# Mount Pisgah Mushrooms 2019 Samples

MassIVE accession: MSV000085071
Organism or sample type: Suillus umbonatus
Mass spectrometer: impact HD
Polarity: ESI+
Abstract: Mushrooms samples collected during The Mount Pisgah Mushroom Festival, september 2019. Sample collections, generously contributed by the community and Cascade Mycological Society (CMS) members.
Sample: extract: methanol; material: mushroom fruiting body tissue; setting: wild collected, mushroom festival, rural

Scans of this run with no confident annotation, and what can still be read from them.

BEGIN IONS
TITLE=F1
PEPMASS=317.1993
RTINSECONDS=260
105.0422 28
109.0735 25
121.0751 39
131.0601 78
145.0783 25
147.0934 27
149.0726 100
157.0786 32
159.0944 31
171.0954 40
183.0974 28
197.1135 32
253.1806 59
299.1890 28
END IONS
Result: Mass differences fit H2O to 299.1890. Small ions: 131.0601 C8H7N2+.

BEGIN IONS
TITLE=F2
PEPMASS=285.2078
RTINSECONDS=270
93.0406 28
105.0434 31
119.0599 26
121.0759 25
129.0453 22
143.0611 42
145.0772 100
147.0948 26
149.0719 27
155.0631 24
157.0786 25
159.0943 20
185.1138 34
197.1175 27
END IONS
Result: Small ions: 121.0759 C7H9N2+, 119.0599 C7H7N2+.

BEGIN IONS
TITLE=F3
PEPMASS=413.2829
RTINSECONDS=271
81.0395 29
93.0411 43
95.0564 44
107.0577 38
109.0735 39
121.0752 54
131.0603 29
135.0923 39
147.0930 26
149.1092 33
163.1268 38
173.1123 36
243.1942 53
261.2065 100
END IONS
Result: Small ions: 131.0603 C8H7N2+, 121.0752 C7H9N2+.

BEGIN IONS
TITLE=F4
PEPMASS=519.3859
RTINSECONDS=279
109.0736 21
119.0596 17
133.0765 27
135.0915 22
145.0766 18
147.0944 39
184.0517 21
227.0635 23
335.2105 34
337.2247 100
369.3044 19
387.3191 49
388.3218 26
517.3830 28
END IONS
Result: Small ions: 135.0915 C8H11N2+, 133.0765 C8H9N2+, 119.0596 C7H7N2+.

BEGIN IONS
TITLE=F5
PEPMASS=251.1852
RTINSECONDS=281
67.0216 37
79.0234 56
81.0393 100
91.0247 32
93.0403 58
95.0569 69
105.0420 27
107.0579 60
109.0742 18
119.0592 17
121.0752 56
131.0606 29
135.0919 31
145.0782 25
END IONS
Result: Small ions: 135.0919 C8H11N2+, 121.0752 C7H9N2+.

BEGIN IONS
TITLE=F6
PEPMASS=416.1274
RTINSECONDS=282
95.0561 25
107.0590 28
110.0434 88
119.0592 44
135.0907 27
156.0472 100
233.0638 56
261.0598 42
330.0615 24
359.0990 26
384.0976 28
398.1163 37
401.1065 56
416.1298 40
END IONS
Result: Mass differences fit H2O to 398.1163. Formula candidates: C18H21F3N3O3S+ (70% of fragment height). The first would be C18H20F3N3O3S as [M+H]+.

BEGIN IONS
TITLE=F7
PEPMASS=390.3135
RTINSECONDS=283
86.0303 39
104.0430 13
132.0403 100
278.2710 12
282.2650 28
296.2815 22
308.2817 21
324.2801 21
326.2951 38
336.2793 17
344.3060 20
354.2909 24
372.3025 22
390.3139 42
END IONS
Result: Mass differences fit H2O to 372.3025, 2 H2O to 354.2909, CH2O2 to 344.3060, CH2O2 + H2O to 326.2951.

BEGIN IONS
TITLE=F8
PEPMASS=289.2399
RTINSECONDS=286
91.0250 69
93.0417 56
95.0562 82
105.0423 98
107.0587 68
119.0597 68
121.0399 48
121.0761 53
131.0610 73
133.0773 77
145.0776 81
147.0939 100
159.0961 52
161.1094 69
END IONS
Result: Small ions: 121.0761 C7H9N2+, 119.0597 C7H7N2+.

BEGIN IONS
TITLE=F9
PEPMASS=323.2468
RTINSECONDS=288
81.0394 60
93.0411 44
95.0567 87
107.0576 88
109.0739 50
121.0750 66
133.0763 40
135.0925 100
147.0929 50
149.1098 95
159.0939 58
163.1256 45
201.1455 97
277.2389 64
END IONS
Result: Small ions: 133.0763 C8H9N2+.

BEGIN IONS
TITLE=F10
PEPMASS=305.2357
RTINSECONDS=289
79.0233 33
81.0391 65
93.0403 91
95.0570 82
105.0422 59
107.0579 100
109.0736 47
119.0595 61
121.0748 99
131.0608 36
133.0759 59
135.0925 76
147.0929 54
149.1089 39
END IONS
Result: Small ions: 131.0608 C8H7N2+.

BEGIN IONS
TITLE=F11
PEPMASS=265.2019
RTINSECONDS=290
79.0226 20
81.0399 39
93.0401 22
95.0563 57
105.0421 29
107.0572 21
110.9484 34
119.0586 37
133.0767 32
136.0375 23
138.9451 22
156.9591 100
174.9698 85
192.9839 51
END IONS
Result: Tentative composition C14H25N4O+. A better scan would help confirm this. Much of the strong signal is not assigned to this ion.

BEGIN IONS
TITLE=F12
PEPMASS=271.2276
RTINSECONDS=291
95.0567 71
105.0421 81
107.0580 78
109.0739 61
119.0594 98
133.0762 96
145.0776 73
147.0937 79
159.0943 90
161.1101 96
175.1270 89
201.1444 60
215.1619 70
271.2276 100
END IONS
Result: Unassigned.

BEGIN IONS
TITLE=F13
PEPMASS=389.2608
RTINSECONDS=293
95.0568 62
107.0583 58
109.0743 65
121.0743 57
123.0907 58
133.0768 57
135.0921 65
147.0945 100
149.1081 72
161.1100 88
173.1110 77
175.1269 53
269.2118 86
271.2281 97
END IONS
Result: Small ions: 135.0921 C8H11N2+.

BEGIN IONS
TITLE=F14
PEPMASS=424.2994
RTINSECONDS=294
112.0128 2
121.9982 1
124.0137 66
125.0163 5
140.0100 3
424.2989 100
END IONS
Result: Formula candidates: C23H42N3O2S+ (65% of fragment height).

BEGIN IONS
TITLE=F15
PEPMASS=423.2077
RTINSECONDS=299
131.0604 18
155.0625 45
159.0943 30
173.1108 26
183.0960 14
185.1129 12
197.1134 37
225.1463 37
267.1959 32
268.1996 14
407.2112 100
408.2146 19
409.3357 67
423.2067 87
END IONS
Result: Small ions: 131.0604 C8H7N2+.
